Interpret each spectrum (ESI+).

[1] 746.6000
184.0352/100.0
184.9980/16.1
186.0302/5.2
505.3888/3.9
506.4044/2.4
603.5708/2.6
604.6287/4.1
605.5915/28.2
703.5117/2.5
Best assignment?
Ion formula probably C42H85NO7P+. RT 46.7 min.
Fragment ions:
186.0302: C7H9NO3P+
184.9980: C7H6O4P+
184.0352: C4H11NO5P+

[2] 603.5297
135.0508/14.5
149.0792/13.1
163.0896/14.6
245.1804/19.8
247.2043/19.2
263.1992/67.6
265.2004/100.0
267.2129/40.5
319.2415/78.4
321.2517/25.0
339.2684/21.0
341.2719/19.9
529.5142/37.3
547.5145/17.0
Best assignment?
Ion formula probably C39H71O4+. RT 46.8 min.

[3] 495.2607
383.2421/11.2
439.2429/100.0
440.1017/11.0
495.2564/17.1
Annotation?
Ion formula probably C30H40O4P+. A better scan would help confirm this. RT 47.2 min.

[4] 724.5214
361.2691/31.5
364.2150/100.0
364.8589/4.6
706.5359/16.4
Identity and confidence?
Ion formula C41H75NO7P+; adduct and structure open. A better scan would help confirm this. RT 47.3 min.

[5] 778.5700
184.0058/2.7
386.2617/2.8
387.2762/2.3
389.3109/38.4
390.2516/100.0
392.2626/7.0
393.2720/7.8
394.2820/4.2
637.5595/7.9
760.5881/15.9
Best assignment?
Probably PE O-40:6, C45H80NO7P, as [M+H]+. RT 47.3 min.
Fragment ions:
393.2720: C20H42O5P+

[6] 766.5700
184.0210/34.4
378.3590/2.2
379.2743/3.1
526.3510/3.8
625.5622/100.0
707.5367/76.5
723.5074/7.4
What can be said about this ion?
Ion formula probably C44H81NO7P+. A better scan would help confirm this. RT 47.4 min.

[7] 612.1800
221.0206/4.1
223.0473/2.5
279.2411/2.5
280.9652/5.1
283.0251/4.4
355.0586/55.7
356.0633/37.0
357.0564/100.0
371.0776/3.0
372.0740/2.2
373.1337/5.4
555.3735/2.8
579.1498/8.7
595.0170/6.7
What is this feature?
Likely siloxane background ion. A better scan would help confirm this. RT 47.4 min.

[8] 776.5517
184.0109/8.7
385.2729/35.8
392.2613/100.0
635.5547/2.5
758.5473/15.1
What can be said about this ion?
Ion formula probably C45H79NO7P+. A better scan would help confirm this. RT 47.5 min.

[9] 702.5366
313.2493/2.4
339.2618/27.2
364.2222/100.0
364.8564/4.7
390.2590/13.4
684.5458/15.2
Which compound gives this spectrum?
Ion formula probably C39H77NO7P+. A better scan would help confirm this. RT 48.0 min.
Fragment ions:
364.2222: C17H35NO5P+
339.2618: C17H40O4P+

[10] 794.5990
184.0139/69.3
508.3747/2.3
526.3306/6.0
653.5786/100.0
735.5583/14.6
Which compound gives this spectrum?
Ion formula probably C46H85NO7P+. A better scan would help confirm this. RT 48.2 min.

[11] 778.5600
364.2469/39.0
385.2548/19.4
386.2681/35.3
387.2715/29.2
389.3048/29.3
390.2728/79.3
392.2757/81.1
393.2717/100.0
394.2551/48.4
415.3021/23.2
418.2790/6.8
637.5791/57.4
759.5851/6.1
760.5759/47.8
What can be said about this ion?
Ion formula probably C45H79NO7P+. What was isolated is the M+2 isotope of that ion. RT 48.3 min.

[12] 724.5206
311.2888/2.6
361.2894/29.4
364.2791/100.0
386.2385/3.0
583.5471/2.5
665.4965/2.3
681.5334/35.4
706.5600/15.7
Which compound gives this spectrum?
Ion formula probably C41H75NO7P+. A better scan would help confirm this. RT 48.3 min.

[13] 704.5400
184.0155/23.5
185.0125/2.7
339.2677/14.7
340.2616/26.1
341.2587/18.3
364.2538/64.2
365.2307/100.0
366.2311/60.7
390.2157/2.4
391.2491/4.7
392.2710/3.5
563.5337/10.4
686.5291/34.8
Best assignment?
Ion formula probably C42H74NO7+. A better scan would help confirm this. RT 48.3 min.
Fragment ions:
686.5291: C42H72NO6+ (loss of H2O)
563.5337: C37H71O3+ (loss of C5H3NO4)
366.2311: C28H30+•
365.2307: C21H33O5+
340.2616: C23H34NO+
339.2677: C24H35O+

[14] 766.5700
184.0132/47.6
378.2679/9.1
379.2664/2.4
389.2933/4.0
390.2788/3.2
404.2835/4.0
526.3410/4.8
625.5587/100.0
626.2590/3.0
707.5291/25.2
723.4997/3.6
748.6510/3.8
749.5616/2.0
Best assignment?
Ion formula probably C44H81NO7P+. A better scan would help confirm this. RT 48.4 min.

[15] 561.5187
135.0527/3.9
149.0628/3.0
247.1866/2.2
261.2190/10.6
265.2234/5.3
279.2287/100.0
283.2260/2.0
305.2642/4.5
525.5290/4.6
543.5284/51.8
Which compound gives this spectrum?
C37H69O3+; most likely C37H68O3 as [M+H]+. No structure assigned. A better scan would help confirm this. RT 48.5 min.
Fragment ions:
279.2287: C18H31O2+
261.2190: C18H29O+

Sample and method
Organism: Homo sapiens
Mass spectrometer: LTQ Orbitrap Velos
Study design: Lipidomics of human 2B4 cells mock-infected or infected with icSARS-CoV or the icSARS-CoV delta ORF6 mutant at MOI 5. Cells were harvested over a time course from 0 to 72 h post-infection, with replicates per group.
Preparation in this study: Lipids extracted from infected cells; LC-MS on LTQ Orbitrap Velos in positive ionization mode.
Sample metadata: material: cells; treatment: mock infection; method: lipidomics, positive ionization, LTQ Orbitrap Velos; time: 0 h post-infection; dose: MOI 5; strain: 2B4
Project: Lipidomics charactarization of SARS infected 2B4 cells positive ionization
Repository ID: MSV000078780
